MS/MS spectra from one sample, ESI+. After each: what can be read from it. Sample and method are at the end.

{"id": "S1", "prec_mz": 253.1186, "peakList": [[70.0660, 27], [84.0454, 70], [84.0820, 239], [85.0846, 32], [86.0968, 99, "C5H12N+"], [91.0554, 70], [95.0497, 34], [99.0432, 25], [102.0546, 24], [103.0545, 32], [110.0713, 77], [118.0658, 38], [119.0489, 131, "C8H7O+"], [120.0804, 97, "C8H10N+"], [123.0441, 180, "C7H7O2+"], [123.0790, 33], [129.1048, 46], [130.0867, 132, "C6H12NO2+"], [131.0883, 28], [135.0676, 25], [136.0634, 1000, "C7H8N2O+•"], [137.0474, 80], [137.0648, 96], [139.0509, 24], [144.0446, 54, "C9H6NO+"], [147.0444, 124, "C9H7O2+"], [147.1127, 53], [149.0717, 61, "C8H9N2O+"], [161.0714, 55, "C9H9N2O+ (C3H8O3 lost)"], [163.0504, 52, "C8H7N2O2+ (C4H10O2 lost)"], [165.0546, 262, "C9H9O3+ (C3H8N2O lost)"], [166.0571, 23], [172.0395, 29], [175.1194, 42], [182.0814, 70, "C9H12NO3+ (C3H5NO lost)"], [193.0610, 52, "C9H9N2O3+ (C3H8O lost)"]]}
-> Ion C12H17N2O4+, likely [M+H]+ of C12H16N2O4; structure open. It comes off at 0.5 min.
Possible structures for C12H16N2O4 [M+H]+ (probability): CC(N)C(=O)NC(Cc1ccc(O)cc1)C(=O)O (30%) | H-Beta-Ala-Tyr-OH, NCCC(=O)NC(Cc1ccc(O)cc1)C(=O)O (5%) | something else (65%)

{"id": "S2", "prec_mz": 217.1549, "peakList": [[70.0654, 169, "C4H8N+"], [72.0815, 1000, "C4H10N+"], [73.0845, 39], [84.0811, 479, "C5H10N+"], [85.0852, 46], [86.0980, 82], [95.0616, 59], [95.0855, 43, "C7H11+"], [96.0836, 53], [97.0758, 69, "C5H9N2+"], [103.0555, 149], [110.0709, 94], [111.0658, 42], [116.0709, 107, "C5H10NO2+"], [118.0642, 53, "C8H8N+ (C2H13NO3 lost)"], [118.0832, 37], [120.0815, 226, "C8H10N+ (C2H11NO3 lost)"], [121.0817, 35], [123.0833, 56], [125.0714, 255], [125.1081, 44, "C7H13N2+ (C3H8O3 lost)"], [126.0932, 43], [128.0656, 51], [130.0689, 53], [130.0867, 98, "C6H12NO2+ (C4H9NO lost)"], [136.0744, 68], [141.0778, 40], [144.0284, 35], [147.1112, 54], [151.0495, 38], [158.0927, 87], [169.0601, 69], [170.0784, 35], [172.0676, 46], [173.0690, 66], [202.0996, 112]]}
-> Tentative composition C10H21N2O3+. A better scan would help confirm this. It comes off at 0.6 min.

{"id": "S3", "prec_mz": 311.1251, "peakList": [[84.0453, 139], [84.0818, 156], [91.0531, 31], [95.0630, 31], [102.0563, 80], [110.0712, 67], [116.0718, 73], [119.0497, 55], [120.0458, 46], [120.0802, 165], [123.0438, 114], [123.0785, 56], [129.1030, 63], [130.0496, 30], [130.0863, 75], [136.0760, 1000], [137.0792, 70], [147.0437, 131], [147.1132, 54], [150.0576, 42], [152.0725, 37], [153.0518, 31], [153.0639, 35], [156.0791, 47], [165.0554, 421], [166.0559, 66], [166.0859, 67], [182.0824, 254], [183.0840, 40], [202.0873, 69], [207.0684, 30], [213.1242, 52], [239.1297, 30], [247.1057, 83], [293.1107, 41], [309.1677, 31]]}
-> Losses from the precursor: C5H7NO3 to 182.0824. Small ions: 147.1132 C6H15N2O2+, 136.0760 C8H10NO+, 130.0863 C6H12NO2+, 123.0438 C7H7O2+, 120.0802 C8H10N+, 110.0712 C5H8N3+. It comes off at 0.6 min.

{"id": "S4", "prec_mz": 317.1821, "peakList": [[84.0820, 134], [86.0965, 448, "C5H12N+"], [87.0558, 220, "C3H7N2O+"], [98.0263, 109], [98.0613, 186], [99.0560, 164, "C4H7N2O+"], [101.0724, 110], [110.0232, 187, "C5H4NO2+"], [110.0726, 214], [115.0495, 106, "C4H7N2O2+"], [116.0714, 959, "C5H10NO2+"], [124.0389, 275, "C6H6NO2+"], [129.1023, 110, "C6H13N2O+"], [130.0878, 134], [132.1022, 289, "C6H14NO2+"], [141.0671, 1000], [141.1034, 417], [142.0702, 107], [143.0807, 145, "C6H11N2O2+"], [152.0344, 185, "C7H6NO3+"], [158.0940, 147], [158.1161, 119], [159.0893, 141], [161.0925, 129, "C6H13N2O3+"], [166.0862, 754, "C9H12NO2+"], [169.0624, 229, "C10H7N3+•"], [183.1113, 127], [186.0890, 145], [187.1087, 325], [197.1307, 94], [200.1370, 103], [203.1038, 122], [212.0913, 445, "C10H14NO4+"], [229.1221, 111], [233.1511, 160], [237.1242, 107, "C12H17N2O3+ (CH8N2O2 lost)"]]}
-> Ion C13H25N4O5+, likely [M+H]+ of C13H24N4O5; structure open. It comes off at 1.2 min.
Possible structures for C13H24N4O5 [M+H]+ (probability): Ala-Asn-Ile, CCC(C)C(NC(=O)C(CC(N)=O)NC(=O)C(C)N)C(=O)O (10%) | Ala-Asn-Leu, CC(C)CC(NC(=O)C(CC(N)=O)NC(=O)C(C)N)C(=O)O (4%) | something else (86%)

{"id": "S5", "prec_mz": 388.2187, "peakList": [[70.0643, 66, "C4H8N+"], [83.0618, 203], [84.0452, 458, "C4H6NO+"], [84.0821, 64], [86.0971, 277, "C5H12N+"], [101.0728, 129], [102.0576, 82], [110.0690, 80], [127.0914, 68], [128.0820, 530, "C5H10N3O+"], [129.0663, 1000, "C5H9N2O2+"], [129.1011, 88], [132.1009, 225, "C6H14NO2+"], [141.0648, 127], [146.0928, 278, "C5H12N3O2+"], [155.0814, 84, "C7H11N2O2+"], [167.0829, 85], [173.0946, 62], [173.1289, 70, "C8H17N2O2+"], [185.0528, 61], [195.0758, 386, "C9H11N2O3+"], [197.1279, 471, "C10H17N2O2+"], [211.1198, 431], [212.1049, 265], [222.0596, 62], [223.0683, 110], [239.1145, 328, "C10H15N4O3+"], [240.0962, 301], [242.1516, 237], [243.1345, 456, "C11H19N2O4+"], [244.1403, 188], [257.1247, 81, "C10H17N4O4+"], [308.1590, 72, "C15H22N3O4+ (CH8N2O2 lost)"], [353.1820, 202, "C16H25N4O5+ (H2O + NH3 lost)"], [370.2074, 335, "C16H28N5O5+ (H2O lost)"], [371.2068, 90]]}
-> [M+H]+ of C16H29N5O6; a weak lead is Gln-Gln-Ile, CCC(C)C(NC(=O)C(CCC(N)=O)NC(=O)C(N)CCC(N)=O)C(=O)O or something close to it. It comes off at 1.2 min.
Possible structures for C16H29N5O6 [M+H]+ (probability): Gln-Gln-Leu, CC(C)CC(NC(=O)C(CCC(N)=O)NC(=O)C(N)CCC(N)=O)C(=O)O (28%) | Gln-Gln-Ile, CCC(C)C(NC(=O)C(CCC(N)=O)NC(=O)C(N)CCC(N)=O)C(=O)O (15%) | something else (57%)

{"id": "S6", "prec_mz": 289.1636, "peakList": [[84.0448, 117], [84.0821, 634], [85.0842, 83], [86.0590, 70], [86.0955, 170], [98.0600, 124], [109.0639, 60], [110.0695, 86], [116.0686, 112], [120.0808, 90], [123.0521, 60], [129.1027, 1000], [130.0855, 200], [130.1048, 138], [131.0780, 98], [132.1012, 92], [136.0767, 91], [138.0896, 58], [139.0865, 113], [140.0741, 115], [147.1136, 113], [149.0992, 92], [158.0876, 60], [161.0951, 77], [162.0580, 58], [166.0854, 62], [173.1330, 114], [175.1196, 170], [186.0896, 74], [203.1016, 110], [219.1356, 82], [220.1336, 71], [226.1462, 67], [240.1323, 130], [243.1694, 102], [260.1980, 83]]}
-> Small ions: 173.1330 C13H17+, 139.0865 C7H11N2O+, 129.1027 C6H13N2O+, 120.0808 C8H10N+, 98.0600 C5H8NO+, 84.0448 C4H6NO+. It comes off at 1.2 min.

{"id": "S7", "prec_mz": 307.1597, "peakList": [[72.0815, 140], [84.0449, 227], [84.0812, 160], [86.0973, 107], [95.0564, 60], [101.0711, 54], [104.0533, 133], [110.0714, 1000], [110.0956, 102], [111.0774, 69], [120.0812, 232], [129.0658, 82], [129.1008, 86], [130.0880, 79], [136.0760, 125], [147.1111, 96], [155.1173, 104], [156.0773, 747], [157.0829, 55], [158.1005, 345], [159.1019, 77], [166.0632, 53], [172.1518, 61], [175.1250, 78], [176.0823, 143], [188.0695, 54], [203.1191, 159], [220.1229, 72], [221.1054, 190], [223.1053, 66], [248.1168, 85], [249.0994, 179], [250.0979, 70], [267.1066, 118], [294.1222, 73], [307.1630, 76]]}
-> Small ions: 136.0760 C8H10NO+, 129.0658 C5H9N2O2+, 120.0812 C8H10N+, 110.0714 C5H8N3+, 101.0711 C4H9N2O+, 84.0812 C5H10N+, 84.0449 C4H6NO+, 72.0815 C4H10N+. It comes off at 1.3 min.

{"id": "S8", "prec_mz": 348.1775, "peakList": [[84.0452, 227, "C4H6NO+"], [85.0299, 116], [86.0966, 239, "C5H12N+"], [87.0555, 142, "C3H7N2O+"], [98.0626, 86], [102.0559, 291], [105.0673, 67], [126.0551, 971, "C6H8NO2+"], [127.0542, 100, "C10H7+"], [129.0648, 122], [131.0845, 62, "C10H11+"], [132.1022, 357, "C6H14NO2+"], [136.0759, 116, "C8H10NO+"], [137.0747, 52], [141.0707, 62, "C11H9+"], [144.0658, 755, "C6H10NO3+"], [145.0676, 53], [147.1129, 54, "C6H15N2O2+"], [153.0661, 152, "C7H9N2O2+"], [154.0501, 499, "C7H8NO3+"], [155.0528, 51], [166.0882, 99], [171.0763, 407, "C7H11N2O3+"], [172.0605, 75, "C7H10NO4+"], [182.1296, 86, "C9H16N3O+"], [183.1120, 59, "C9H15N2O2+"], [187.1088, 85], [189.0874, 1000, "C7H13N2O4+"], [197.1276, 138, "C10H17N2O2+"], [199.0692, 51], [200.1432, 53], [212.0936, 68], [217.0824, 129, "C8H13N2O5+"], [243.1314, 128], [279.1320, 63], [284.1595, 84, "C13H22N3O4+ (CH2O2 + H2O lost)"]]}
-> [M+H]+ of C14H25N3O7; a weak lead is Ser-Glu-Ile, CCC(C)C(NC(=O)C(CCC(=O)O)NC(=O)C(N)CO)C(=O)O or something close to it. It comes off at 1.3 min.
Possible structures for C14H25N3O7 [M+H]+ (probability): Ser-Glu-Leu, CC(C)CC(NC(=O)C(CCC(=O)O)NC(=O)C(N)CO)C(=O)O (12%) | Ser-Glu-Ile, CCC(C)C(NC(=O)C(CCC(=O)O)NC(=O)C(N)CO)C(=O)O (10%) | something else (78%)

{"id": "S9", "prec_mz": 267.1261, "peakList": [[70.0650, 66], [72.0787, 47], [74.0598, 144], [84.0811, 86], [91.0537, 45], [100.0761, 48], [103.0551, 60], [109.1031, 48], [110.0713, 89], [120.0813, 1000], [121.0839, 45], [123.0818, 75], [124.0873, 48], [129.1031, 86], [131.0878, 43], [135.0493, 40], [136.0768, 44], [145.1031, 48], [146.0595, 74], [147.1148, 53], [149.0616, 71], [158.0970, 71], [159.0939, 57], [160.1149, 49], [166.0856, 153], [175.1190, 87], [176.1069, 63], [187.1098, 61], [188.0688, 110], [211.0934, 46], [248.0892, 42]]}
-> Small ions: 158.0970 C11H12N+, 120.0813 C8H10N+, 110.0713 C5H8N3+, 84.0811 C5H10N+, 74.0598 C3H8NO+, 70.0650 C4H8N+. It comes off at 1.3 min.

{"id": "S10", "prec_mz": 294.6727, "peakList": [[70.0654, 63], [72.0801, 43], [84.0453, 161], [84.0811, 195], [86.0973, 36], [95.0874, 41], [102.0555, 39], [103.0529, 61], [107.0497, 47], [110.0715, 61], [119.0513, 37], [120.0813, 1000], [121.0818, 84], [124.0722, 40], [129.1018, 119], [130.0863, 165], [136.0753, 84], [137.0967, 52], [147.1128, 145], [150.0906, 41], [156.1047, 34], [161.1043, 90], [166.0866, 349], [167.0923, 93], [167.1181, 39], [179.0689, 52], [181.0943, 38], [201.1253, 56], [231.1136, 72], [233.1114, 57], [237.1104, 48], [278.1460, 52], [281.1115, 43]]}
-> Small ions: 84.0811 C5H10N+, 70.0654 C4H8N+. It comes off at 1.5 min.

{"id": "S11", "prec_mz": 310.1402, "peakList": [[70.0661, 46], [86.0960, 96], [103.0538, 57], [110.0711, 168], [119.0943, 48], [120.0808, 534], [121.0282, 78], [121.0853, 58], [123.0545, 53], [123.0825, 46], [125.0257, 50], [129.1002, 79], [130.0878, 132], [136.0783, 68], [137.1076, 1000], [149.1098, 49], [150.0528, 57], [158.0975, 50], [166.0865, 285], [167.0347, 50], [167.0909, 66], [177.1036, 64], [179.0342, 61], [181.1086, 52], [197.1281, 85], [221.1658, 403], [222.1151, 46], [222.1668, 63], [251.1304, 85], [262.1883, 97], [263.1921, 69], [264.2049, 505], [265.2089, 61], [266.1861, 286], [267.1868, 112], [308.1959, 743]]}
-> Small ions: 166.0865 C9H12NO2+, 137.1076 C8H13N2+, 120.0808 C8H10N+, 110.0711 C5H8N3+, 103.0538 C8H7+, 86.0960 C5H12N+. It comes off at 1.5 min.

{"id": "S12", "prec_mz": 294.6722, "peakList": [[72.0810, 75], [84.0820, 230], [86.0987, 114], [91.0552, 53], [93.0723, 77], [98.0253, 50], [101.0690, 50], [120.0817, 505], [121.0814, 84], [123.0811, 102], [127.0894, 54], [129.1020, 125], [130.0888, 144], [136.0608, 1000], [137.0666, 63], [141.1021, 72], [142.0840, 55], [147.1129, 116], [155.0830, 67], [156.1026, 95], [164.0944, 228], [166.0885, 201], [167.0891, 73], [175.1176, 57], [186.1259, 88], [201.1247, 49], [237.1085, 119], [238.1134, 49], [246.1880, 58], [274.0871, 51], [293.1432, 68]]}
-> Small ions: 72.0810 C4H10N+. It comes off at 1.9 min.

{"id": "S13", "prec_mz": 292.1283, "peakList": [[84.0806, 119, "C5H10N+"], [86.0969, 292, "C5H12N+"], [91.0550, 76, "C7H7+"], [103.0535, 52, "C8H7+"], [107.0490, 63, "C7H7O+"], [110.0734, 70], [116.0692, 54], [119.0510, 77], [119.0865, 61], [120.0822, 491], [129.1014, 73, "C6H13N2O+"], [130.0696, 57], [136.0758, 571, "C8H10NO+"], [146.0610, 629, "C9H8NO+"], [147.0442, 64, "C9H7O2+"], [159.0901, 143], [165.0552, 218, "C9H9O3+"], [170.0582, 133, "C8H10O4+•"], [175.1200, 69], [182.0826, 56], [188.0704, 1000, "C11H10NO2+"], [189.0752, 123], [238.1074, 59, "C12H16NO4+ (C2H2N2 lost)"], [245.0953, 52], [248.0949, 80]]}
-> Composition C14H18N3O4+; not identified further. A better scan would help confirm this. It comes off at 2.2 min.
Possible structures for C14H17N3O4 [M+H]+ (probability): NC(CO)C(=O)NC(Cc1c[nH]c2ccccc12)C(=O)O (30%) | Trp-Ser, NC(Cc1c[nH]c2ccccc12)C(=O)NC(CO)C(=O)O (3%) | something else (67%)

{"id": "S14", "prec_mz": 343.1975, "peakList": [[70.0656, 358, "C4H8N+"], [84.0820, 88], [86.0970, 154, "C5H12N+"], [91.0534, 129, "C7H7+"], [96.0816, 66, "C6H10N+"], [110.0238, 71, "C5H4NO2+"], [110.0699, 191], [113.0772, 81], [125.0703, 185, "C6H9N2O+"], [127.0866, 257, "C6H11N2O+"], [129.1034, 101], [136.0764, 189, "C8H10NO+"], [144.0650, 109, "C6H10NO3+"], [147.1141, 125], [150.0555, 141, "C8H8NO2+"], [155.0820, 806, "C7H11N2O2+"], [156.0819, 107], [162.0567, 105], [167.0806, 76, "C8H11N2O2+"], [168.0633, 71], [181.0969, 74, "C9H13N2O2+"], [183.0726, 96], [184.1088, 127, "C8H14N3O2+"], [195.0757, 133, "C9H11N2O3+"], [211.0730, 78], [220.1429, 87], [221.1058, 88], [221.1288, 83, "C12H17N2O2+"], [229.1170, 112], [229.1553, 551, "C11H21N2O3+"], [239.1428, 93], [266.1517, 165], [267.1341, 452, "C13H19N2O4+ (C2H8N2O lost)"], [308.1567, 87], [309.1452, 1000], [310.1479, 120]]}
-> Ion C15H27N4O5+, likely [M+H]+ of C15H26N4O5; structure open. It comes off at 2.2 min.

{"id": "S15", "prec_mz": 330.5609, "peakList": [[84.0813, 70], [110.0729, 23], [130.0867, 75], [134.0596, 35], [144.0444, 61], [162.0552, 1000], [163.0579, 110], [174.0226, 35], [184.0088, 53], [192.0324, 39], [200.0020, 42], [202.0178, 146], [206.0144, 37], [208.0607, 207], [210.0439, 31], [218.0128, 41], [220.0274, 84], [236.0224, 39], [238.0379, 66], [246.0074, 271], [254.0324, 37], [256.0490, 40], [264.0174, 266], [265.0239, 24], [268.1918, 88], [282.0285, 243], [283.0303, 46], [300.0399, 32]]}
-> Small ions: 130.0867 C6H12NO2+, 84.0813 C5H10N+. It comes off at 2.3 min.

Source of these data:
Species: Mus musculus
Mass spectrometer: maXis
Preparation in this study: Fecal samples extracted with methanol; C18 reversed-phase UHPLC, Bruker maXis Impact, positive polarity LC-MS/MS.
Sample metadata: material: feces; method: C18 RP-UHPLC, positive mode, maXis Impact; extract: methanol
Study: SEED Mouse Fecal
Accession: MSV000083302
